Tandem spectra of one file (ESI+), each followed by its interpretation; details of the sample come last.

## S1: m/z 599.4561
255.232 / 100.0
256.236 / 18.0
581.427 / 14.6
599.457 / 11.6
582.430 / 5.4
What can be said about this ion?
Best ion formula, uncertain: C31H65O10+. The selected precursor is its M+2 isotope peak. RT 6.9 min.

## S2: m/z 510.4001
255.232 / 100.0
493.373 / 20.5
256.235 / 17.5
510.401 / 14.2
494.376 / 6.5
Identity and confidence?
Tentatively CCCCCCCCCCCCCC(=O)OCCOCCOCCOCCOCCOCCO or a related isomer (C26H52O8, [M+NH4]+). Likely class: Fatty Acyls. RT 6.9 min.
Structure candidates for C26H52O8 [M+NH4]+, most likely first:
- CCCCCCCCCCCCCC(=O)OCCOCCOCCOCCOCCOCCO (0.60)
- something else (0.40)
Fragment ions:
- 510.401 C26H56NO8+ precursor
- 493.373 C26H53O8+ (NH3 lost)
- 255.232 C16H31O2+

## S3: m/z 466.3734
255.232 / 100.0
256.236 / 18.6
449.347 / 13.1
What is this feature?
Tentatively CCCCCCCCCCCCCC(=O)OCCOCCOCCOCCOCCO or a related isomer (C24H48O7, [M+NH4]+). Likely class: Fatty Acyls. RT 7.0 min.
Structure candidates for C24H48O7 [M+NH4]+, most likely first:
- CCCCCCCCCCCCCC(=O)OCCOCCOCCOCCOCCO (0.67)
- something else (0.33)
Fragment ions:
- 449.347 C24H49O7+ (NH3 lost)
- 255.232 C16H31O2+

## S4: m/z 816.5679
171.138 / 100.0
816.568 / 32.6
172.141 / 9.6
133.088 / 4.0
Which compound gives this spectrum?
Best ion formula, uncertain: C40H82NO15+. Another ion of the same compound would help confirm this. RT 7.0 min.
Fragment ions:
- 816.568 C40H82NO15+ precursor
- 171.138 C10H19O2+

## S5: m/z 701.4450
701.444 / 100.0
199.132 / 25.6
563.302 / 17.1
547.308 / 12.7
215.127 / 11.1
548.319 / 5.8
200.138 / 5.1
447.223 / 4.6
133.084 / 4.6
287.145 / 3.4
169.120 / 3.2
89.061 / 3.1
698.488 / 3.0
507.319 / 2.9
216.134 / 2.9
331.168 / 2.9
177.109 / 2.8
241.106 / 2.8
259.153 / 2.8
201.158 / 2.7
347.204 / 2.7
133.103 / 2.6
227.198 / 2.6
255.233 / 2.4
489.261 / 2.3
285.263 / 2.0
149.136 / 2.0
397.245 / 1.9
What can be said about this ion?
Best ion formula, uncertain: C35H66NaO12+. Another ion of the same compound would help confirm this. RT 7.0 min.
Fragment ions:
- 701.444 C35H66NaO12+ precursor
- 447.223 C21H35O10+
- 331.168 C23H23O2+
- 287.145 C12H24NaO6+
- 259.153 C13H23O5+
- 241.106 C12H17O5+
- 215.127 C11H19O4+
- 199.132 C11H19O3+
- 169.120 C8H18NaO2+

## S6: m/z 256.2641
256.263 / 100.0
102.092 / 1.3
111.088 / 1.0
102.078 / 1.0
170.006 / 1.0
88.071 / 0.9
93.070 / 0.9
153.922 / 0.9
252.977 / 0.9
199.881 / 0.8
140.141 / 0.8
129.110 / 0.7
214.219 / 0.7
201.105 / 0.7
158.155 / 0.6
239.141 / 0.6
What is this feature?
The ion is C16H34NO+. A better scan would help confirm this. RT 7.0 min.

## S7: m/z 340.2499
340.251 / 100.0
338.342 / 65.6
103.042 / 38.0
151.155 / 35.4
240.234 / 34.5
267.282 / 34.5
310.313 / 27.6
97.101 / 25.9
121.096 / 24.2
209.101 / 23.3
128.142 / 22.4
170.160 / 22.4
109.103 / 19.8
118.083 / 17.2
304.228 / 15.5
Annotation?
Neutral losses: 2 H2O to 304.228. Small ions: 121.096 C4H13N2O2+, 97.101 C7H13+. RT 7.0 min.

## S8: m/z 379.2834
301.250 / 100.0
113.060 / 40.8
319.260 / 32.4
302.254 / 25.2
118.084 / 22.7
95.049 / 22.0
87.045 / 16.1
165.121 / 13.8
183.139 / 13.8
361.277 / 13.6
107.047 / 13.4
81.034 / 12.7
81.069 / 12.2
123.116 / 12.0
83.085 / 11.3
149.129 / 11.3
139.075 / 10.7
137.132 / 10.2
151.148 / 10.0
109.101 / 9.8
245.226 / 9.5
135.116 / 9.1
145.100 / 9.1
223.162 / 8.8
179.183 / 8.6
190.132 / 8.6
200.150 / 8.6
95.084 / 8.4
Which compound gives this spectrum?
Likely formula C23H38O4 ([M+H]+, ion C23H39O4+). RT 7.2 min.
Structure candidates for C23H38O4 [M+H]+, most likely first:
- Persenone A, CCCCCC=CCC=CCCCCCC=CC(=O)CC(O)COC(C)=O (0.19)
- something else (0.81)
Fragment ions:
- 301.250 C21H33O+ (C2H6O3 lost)
- 245.226 C18H29+
- 151.148 C11H19+
- 145.100 C11H13+
- 139.075 C8H11O2+
- 137.132 C10H17+
- 135.116 C10H15+
- 123.116 C9H15+
- 113.060 C6H9O2+
- 109.101 C8H13+
- 95.084 C7H11+
- 95.049 C6H7O+
- 83.085 C6H11+
- 81.069 C6H9+
- 81.034 C5H5O+

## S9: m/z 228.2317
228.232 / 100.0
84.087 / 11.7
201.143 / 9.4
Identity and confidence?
The ion is C14H30NO+. A better scan would help confirm this. RT 7.2 min.

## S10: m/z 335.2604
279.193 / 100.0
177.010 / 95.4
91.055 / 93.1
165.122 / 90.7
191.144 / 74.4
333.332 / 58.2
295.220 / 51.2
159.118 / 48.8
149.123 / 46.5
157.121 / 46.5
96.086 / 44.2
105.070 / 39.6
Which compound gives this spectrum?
Best ion formula, uncertain: C21H35O3+. A better scan would help confirm this. RT 7.2 min.

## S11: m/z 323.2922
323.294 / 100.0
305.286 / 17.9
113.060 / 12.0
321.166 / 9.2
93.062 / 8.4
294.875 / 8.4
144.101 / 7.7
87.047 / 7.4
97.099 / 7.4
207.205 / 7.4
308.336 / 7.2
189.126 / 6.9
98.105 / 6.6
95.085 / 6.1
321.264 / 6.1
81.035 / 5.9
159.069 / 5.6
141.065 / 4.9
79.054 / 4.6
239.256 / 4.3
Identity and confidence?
Best ion formula, uncertain: C21H39O2+. A better scan would help confirm this. RT 7.2 min.

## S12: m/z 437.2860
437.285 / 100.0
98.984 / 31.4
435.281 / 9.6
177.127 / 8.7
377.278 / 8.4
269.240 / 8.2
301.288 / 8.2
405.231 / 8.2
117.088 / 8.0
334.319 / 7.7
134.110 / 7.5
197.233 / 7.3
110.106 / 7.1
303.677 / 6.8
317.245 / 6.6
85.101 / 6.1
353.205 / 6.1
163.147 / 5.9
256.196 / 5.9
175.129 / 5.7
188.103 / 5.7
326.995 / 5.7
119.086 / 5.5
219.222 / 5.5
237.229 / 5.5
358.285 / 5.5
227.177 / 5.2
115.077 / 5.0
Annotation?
Best ion formula, uncertain: C23H42NaO6+. A better scan would help confirm this. RT 7.3 min.

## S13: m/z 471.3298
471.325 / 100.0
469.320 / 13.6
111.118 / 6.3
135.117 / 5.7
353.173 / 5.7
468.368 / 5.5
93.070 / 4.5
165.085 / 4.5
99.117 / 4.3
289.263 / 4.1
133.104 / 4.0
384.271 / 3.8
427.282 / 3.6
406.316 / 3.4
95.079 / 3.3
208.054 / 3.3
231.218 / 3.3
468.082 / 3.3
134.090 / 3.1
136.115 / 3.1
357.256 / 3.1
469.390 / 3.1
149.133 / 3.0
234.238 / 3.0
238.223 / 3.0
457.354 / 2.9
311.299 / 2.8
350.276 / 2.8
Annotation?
Best ion formula, uncertain: C24H48NaO7+. Another ion of the same compound would help confirm this. RT 7.3 min.

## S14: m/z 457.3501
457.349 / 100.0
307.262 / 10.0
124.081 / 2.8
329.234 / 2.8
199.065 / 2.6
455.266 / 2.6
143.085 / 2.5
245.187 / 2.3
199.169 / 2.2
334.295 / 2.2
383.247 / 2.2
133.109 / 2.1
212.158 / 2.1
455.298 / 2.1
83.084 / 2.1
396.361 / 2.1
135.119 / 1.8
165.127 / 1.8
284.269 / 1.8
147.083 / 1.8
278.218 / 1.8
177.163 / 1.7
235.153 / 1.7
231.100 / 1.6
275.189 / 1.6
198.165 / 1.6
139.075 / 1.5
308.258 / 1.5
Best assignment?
Best ion formula, uncertain: C26H49O6+. A better scan would help confirm this. RT 7.3 min.

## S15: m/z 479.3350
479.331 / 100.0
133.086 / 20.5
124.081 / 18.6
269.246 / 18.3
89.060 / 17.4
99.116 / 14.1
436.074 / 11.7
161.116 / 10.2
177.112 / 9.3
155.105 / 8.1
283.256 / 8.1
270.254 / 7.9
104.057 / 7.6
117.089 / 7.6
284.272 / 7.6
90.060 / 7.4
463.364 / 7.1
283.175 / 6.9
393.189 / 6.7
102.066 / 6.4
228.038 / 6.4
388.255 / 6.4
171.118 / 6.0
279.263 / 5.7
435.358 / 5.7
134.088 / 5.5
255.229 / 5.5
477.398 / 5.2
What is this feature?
Small ions: 171.118 C13H15+, 99.116 C7H15+, 89.060 C4H9O2+. RT 7.3 min.

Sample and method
Organism: Homo sapiens
Mass spectrometer: maXis
Study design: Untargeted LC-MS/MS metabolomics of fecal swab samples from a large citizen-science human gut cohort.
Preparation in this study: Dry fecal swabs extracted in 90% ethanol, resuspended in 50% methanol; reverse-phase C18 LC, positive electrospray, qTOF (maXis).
Material: feces
Extract: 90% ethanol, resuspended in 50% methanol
Dataset: AmericanGut3K dataset
